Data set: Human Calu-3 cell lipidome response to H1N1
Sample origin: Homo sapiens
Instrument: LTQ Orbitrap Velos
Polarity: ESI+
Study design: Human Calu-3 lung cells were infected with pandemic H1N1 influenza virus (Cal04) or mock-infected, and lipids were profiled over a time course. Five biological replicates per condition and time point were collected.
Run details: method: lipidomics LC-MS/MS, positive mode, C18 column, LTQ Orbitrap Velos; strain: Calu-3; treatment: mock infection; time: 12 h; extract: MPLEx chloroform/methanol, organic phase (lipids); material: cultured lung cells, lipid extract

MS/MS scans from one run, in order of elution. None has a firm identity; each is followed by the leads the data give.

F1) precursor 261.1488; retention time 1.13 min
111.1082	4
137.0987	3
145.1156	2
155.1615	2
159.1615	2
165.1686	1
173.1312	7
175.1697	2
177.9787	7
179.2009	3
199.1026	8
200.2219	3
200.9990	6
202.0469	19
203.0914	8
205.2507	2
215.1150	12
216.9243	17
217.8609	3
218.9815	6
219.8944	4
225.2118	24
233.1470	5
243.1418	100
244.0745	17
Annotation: Ion formula probably C16H21O3+. Another ion of the same compound would help confirm this.

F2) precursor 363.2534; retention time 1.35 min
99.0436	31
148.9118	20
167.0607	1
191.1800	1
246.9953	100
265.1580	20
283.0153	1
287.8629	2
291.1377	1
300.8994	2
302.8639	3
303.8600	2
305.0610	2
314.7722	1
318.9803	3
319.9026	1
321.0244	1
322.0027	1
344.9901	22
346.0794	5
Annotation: Ion formula probably C22H35O4+. Much of the strong signal is not assigned to this ion.

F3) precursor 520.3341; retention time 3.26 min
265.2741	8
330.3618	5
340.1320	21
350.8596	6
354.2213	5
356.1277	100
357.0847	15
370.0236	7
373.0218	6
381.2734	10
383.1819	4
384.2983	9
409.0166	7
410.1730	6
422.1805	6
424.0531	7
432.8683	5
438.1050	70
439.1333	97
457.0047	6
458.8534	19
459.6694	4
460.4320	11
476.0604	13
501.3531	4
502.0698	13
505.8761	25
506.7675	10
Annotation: Composition C22H50NO12+; not identified further. This scan alone may not settle the call. Much of the strong signal is not assigned to this ion.

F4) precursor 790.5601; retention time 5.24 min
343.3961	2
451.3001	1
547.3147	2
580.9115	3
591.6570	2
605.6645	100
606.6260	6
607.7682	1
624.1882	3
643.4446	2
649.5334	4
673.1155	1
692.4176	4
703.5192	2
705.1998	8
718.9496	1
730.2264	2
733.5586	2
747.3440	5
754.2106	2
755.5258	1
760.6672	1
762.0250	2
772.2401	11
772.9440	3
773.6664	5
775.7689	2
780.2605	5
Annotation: Ion formula probably C42H81NO10P+. Much of the strong signal is not assigned to this ion.

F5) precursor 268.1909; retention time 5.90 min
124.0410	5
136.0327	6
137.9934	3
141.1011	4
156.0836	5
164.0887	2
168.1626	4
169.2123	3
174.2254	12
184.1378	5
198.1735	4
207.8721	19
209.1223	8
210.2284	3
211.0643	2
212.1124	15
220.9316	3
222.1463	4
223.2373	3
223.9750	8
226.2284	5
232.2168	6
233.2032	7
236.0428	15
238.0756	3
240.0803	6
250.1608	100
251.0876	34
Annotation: Ion formula probably C15H26NO3+. Much of the strong signal is not assigned to this ion.

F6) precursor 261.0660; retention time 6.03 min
233.0709	89	C15H9N2O+ loss of CO
234.0783	1
261.0659	100	C16H9N2O2+ precursor
Annotation: Ion formula probably C16H9N2O2+.

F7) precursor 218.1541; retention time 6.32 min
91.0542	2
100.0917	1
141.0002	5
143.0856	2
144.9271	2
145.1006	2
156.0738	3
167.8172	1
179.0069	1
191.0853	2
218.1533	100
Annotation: Composition C14H20NO+; not identified further. This scan alone may not settle the call.

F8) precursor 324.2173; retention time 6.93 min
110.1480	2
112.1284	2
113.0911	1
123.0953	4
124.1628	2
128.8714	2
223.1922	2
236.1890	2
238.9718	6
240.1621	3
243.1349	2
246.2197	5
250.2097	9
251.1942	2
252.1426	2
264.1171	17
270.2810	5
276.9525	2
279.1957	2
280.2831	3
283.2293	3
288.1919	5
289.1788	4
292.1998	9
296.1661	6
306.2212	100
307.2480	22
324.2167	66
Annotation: Ion formula probably C18H30NO4+. This scan alone may not settle the call. Much of the strong signal is not assigned to this ion.
